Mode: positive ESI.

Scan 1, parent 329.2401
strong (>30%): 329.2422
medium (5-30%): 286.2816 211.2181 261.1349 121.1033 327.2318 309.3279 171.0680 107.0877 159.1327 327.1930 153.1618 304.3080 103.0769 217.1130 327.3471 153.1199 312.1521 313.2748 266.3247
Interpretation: By mass alone: 153.1618 C11H21+, 103.0769 C5H11O2+. No confident formula. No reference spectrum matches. Retention time: 13.0 min.

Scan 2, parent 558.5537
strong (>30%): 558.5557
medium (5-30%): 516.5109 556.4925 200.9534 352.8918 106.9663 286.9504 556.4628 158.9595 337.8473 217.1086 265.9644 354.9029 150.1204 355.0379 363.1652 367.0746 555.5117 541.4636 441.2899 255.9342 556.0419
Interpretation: Best ion formula, uncertain: C36H73NNaO+. Another ion of the same compound would help confirm this. Retention time: 14.2 min.

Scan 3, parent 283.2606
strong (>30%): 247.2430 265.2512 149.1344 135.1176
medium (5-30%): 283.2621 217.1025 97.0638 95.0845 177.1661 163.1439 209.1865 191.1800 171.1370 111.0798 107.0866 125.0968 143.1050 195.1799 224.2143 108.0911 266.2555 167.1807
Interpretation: No confident formula. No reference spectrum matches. Retention time: 12.5 min.

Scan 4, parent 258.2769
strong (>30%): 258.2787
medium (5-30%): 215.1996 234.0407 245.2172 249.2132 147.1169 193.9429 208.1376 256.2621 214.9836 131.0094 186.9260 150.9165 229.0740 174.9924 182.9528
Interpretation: Best ion formula, uncertain: C16H36NO+. A better scan would help confirm this. Retention time: 10.9 min.

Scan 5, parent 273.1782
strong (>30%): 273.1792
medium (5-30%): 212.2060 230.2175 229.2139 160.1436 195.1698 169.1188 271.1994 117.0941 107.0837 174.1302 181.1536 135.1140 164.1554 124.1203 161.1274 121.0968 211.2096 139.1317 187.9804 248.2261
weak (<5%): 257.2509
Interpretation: No confident formula. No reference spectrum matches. Retention time: 11.2 min.

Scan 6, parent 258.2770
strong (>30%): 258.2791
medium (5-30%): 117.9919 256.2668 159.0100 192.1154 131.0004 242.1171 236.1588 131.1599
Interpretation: Best ion formula, uncertain: C16H36NO+. A better scan would help confirm this. Retention time: 11.4 min.

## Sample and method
Species: Streptococcus oralis
MS platform: maXis
Material: biofilm extract
Data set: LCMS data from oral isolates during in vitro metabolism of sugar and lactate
Keywords: oral bacteria
MassIVE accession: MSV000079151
